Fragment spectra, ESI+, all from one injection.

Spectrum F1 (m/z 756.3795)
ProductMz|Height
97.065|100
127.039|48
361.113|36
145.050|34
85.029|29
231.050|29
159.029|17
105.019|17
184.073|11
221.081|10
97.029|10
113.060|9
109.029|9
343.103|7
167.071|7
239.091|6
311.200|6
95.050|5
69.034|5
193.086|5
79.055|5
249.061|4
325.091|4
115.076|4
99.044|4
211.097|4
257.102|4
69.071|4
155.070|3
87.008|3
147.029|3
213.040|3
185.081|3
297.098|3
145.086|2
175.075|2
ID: Best ion formula, uncertain: C37H58NO15+. Confidence 0.78. Elutes at 6.5 min.
Peak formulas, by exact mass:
- 69.034: C4H5O+
- 79.055: C6H7+
- 85.029: C4H5O2+
- 95.050: C6H7O+
- 97.029: C5H5O2+
- 97.065: C6H9O+
- 99.044: C5H7O2+
- 105.019: C3H5O4+
- 109.029: C6H5O2+
- 113.060: C6H9O2+
- 115.076: C6H11O2+
- 127.039: C6H7O3+
- 145.050: C6H9O4+
- 159.029: C6H7O5+
- 167.071: C9H11O3+
- 184.073: C9H12O4+•
- 193.086: C11H13O3+
- 211.097: C11H15O4+
- 221.081: C12H13O4+
- 231.050: C9H11O7+
- 239.091: C12H15O5+
- 249.061: C9H13O8+
- 311.200: C21H27O2+
- 325.091: C15H17O8+
- 343.103: C15H19O9+
- 361.113: C15H21O10+

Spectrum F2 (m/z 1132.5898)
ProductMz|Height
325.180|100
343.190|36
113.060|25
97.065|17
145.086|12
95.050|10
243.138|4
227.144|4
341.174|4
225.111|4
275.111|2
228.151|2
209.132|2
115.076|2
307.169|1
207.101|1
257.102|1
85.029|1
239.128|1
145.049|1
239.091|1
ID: Ion C55H90NO23+, likely [M+NH4]+ of C55H86O23; structure open. Confidence 0.81. Elutes at 6.5 min.
Chance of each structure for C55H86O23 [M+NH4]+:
- 0.35 CC=C(C)C(=O)OC1C(OC(C)=O)C2C3(C)CCC(OC4CC(OC)C(OC5CC(OC)C(OC6OC(C)C(OC7OC(CO)C(O)C(O)C7O)C(OC)C6O)C(C)O5)C(C)O4)CC3=CCC2(O)C2(O)CCC(C(C)=O)C12C
- 0.04 Alepposide A, COC1CC(OC2C(O)CC(OC3C(O)CC(OC4CCC5(C=O)C(CCC6C5CCC5(C)C(C7=CC(=O)OC7)CCC65O)C4)OC3C)OC2C)OC(C)C1OC1OC(C)C(OC2OC(CO)C(O)C(O)C2O)C(OC)C1O
- 0.61 something else
Peak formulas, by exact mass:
- 95.050: C6H7O+
- 97.065: C6H9O+
- 113.060: C6H9O2+
- 145.086: C7H13O3+
- 243.138: C16H19O2+
- 325.180: C21H25O3+
- 343.190: C21H27O4+

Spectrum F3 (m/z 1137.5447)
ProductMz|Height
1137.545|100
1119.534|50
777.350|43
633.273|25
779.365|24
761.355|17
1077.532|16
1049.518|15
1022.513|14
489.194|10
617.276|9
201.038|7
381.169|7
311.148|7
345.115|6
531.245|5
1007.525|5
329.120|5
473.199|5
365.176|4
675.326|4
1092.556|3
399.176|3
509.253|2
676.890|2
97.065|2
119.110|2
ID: Best ion formula, uncertain: C55H86NaO23+. Confidence 0.77. Elutes at 6.5 min.
Peak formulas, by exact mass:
- 201.038: C6H10NaO6+
- 329.120: C13H22NaO8+
- 345.115: C13H22NaO9+
- 365.176: C23H25O4+
- 473.199: C20H34NaO11+
- 489.194: C20H34NaO12+
- 675.326: C32H51O15+
- 761.355: C34H58NaO17+
- 777.350: C34H58NaO18+
- 1007.525: C52H79O19+ (loss of C3H7NaO4)
- 1022.513: C52H78O20+•
- 1077.532: C55H81O21+ (loss of H5NaO2)
- 1119.534: C55H84NaO22+ (loss of H2O)
- 1137.545: C55H86NaO23+ precursor

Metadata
Source: Pachypodium succulentum
Instrument: Orbitrap Fusion
Setting: botanical garden, adult live plants
Material: leaf
Dataset: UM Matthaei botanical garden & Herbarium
Tags: Plant peptides
